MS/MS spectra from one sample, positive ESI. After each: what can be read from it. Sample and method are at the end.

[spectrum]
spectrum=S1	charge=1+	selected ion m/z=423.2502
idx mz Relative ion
1 134.984 3
2 152.995 15 C3H6O5P+
3 162.979 15 C4H4O5P+
4 180.990 100 C4H6O6P+
5 181.993 5
6 199.000 3
7 237.052 10 C8H14O6P+
8 293.115 3
9 311.125 3
Annotation: [M+H]+ of C20H39O7P, probably dibutyl 2-dibutoxyphosphorylbutanedioate, CCCCOC(=O)CC(C(=O)OCCCC)P(=O)(OCCCC)OCCCC. Confidence 0.75. Elutes at 369 s.
Ranked candidates for C20H39O7P [M+H]+: dibutyl 2-dibutoxyphosphorylbutanedioate, CCCCOC(=O)CC(C(=O)OCCCC)P(=O)(OCCCC)OCCCC: 0.75 | not listed: 0.25

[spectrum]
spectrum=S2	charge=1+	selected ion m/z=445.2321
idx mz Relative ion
1 90.977 4
2 179.068 21 C8H12NaO3+
3 259.034 22 C8H13NaO6P+
4 287.101 7 C11H21NaO5P+
5 315.097 23 C12H21NaO6P+
6 333.107 8 C12H23NaO7P+
7 343.164 11 C15H29NaO5P+
8 371.159 5 C16H29NaO6P+
9 389.170 22 C16H31NaO7P+
10 445.232 100 precursor
Annotation: Tentatively dibutyl 2-dibutoxyphosphorylbutanedioate, CCCCOC(=O)CC(C(=O)OCCCC)P(=O)(OCCCC)OCCCC (C20H39O7P, [M+Na]+). Likely class: Organic phosphonic acids and derivatives. Confidence 0.53. Elutes at 369 s.
Ranked candidates for C20H39O7P [M+Na]+: dibutyl 2-dibutoxyphosphorylbutanedioate, CCCCOC(=O)CC(C(=O)OCCCC)P(=O)(OCCCC)OCCCC: 0.53 | CC(C)COC(=O)CC(C(=O)OCC(C)C)P(=O)(OCC(C)C)OCC(C)C (in silico): 0.06 | not listed: 0.41

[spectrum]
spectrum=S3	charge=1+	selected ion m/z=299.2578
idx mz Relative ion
1 57.070 73 C4H9+
2 62.060 55
3 69.070 51 C5H9+
4 71.086 80 C5H11+
5 81.070 89 C6H9+
6 83.086 67 C6H11+
7 95.085 72 C7H11+
8 97.101 77 C7H13+
9 141.128 41 C9H17O+
10 184.889 100
Annotation: Composition C18H35O3+; not identified further. Confidence 1.00. Elutes at 369 s.

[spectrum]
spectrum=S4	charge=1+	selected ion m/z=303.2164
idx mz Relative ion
1 57.070 12 C4H9+
2 71.013 16 C3H3O2+
3 89.023 100 C3H5O3+
4 90.027 2
5 90.977 67
6 111.117 5 C8H15+
7 145.086 19 C7H13O3+
8 146.089 2
Annotation: Tentatively dibutyl 2-butoxybutanedioate, CCCCOC(=O)CC(OCCCC)C(=O)OCCCC (C16H30O5, [M+H]+). Confidence 0.56. Elutes at 370 s.
Ranked candidates for C16H30O5 [M+H]+: dibutyl 2-butoxybutanedioate, CCCCOC(=O)CC(OCCCC)C(=O)OCCCC: 0.56 | bis(2-methylpropyl) 2-(2-methylpropoxy)butanedioate, CC(C)COC(=O)CC(OCC(C)C)C(=O)OCC(C)C: 0.09 | not listed: 0.35

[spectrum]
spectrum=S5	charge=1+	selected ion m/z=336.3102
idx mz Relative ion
1 57.070 24 C4H9+
2 64.978 13
3 71.086 22 C5H11+
4 80.948 16
5 85.101 21 C6H13+
6 89.060 100
7 90.977 19
8 133.086 27
9 151.096 62 C6H15O4+
10 319.284 13 C18H39O4+
Annotation: Likely Triethylene Glycol Monododecyl Ether, CCCCCCCCCCCCOCCOCCOCCO or a close isomer (C18H38O4, [M+NH4]+). Likely class: Organooxygen compounds. Confidence 0.75. Elutes at 370 s.
Ranked candidates for C18H38O4 [M+NH4]+: Triethylene Glycol Monododecyl Ether, CCCCCCCCCCCCOCCOCCOCCO: 0.75 | 2-[2-[2-(10-methylundecoxy)ethoxy]ethoxy]ethanol, CC(C)CCCCCCCCCOCCOCCOCCO: 0.03 | not listed: 0.22

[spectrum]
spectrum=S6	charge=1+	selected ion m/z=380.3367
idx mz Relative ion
1 57.070 17 C4H9+
2 71.086 23 C5H11+
3 85.101 11 C6H13+
4 89.060 100
5 90.977 30
6 91.888 11
7 107.967 16
8 133.086 42
9 195.123 43 C8H19O5+
10 363.309 10 C20H43O5+
Annotation: Likely 3,6,9,12-Tetraoxatetracosan-1-ol, CCCCCCCCCCCCOCCOCCOCCOCCO or a close isomer (C20H42O5, [M+NH4]+). Likely class: Organooxygen compounds. Confidence 0.83. Elutes at 370 s.
Ranked candidates for C20H42O5 [M+NH4]+: 3,6,9,12-Tetraoxatetracosan-1-ol, CCCCCCCCCCCCOCCOCCOCCOCCO: 0.83 | not listed: 0.17

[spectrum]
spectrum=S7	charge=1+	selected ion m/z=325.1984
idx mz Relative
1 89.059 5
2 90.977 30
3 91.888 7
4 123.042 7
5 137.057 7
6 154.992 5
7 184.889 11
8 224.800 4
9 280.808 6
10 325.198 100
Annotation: Ion formula probably C16H30NaO5+. Another ion of the same compound would help confirm this. Elutes at 371 s.

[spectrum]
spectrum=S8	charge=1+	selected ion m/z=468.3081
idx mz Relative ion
1 89.060 13 C4H9O2+
2 128.954 7
3 133.086 6 C6H13O3+
4 152.995 13 C3H6O5P+
5 162.979 17 C4H4O5P+
6 180.990 100 C4H6O6P+
7 237.053 13 C8H14O6P+
8 293.115 12
9 311.126 5 C12H24O7P+
10 367.188 6 C16H32O7P+
Annotation: Likely formula C22H43O7P ([M+NH4]+, ion C22H47NO7P+). Confidence 0.73. Elutes at 371 s.

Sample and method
Sample origin: Homo sapiens
MS platform: Q Exactive
Clinical group: schizophrenia
Method: positive mode, Q Exactive
Material: stool
Project: Schizophrenia and aging study
Accession: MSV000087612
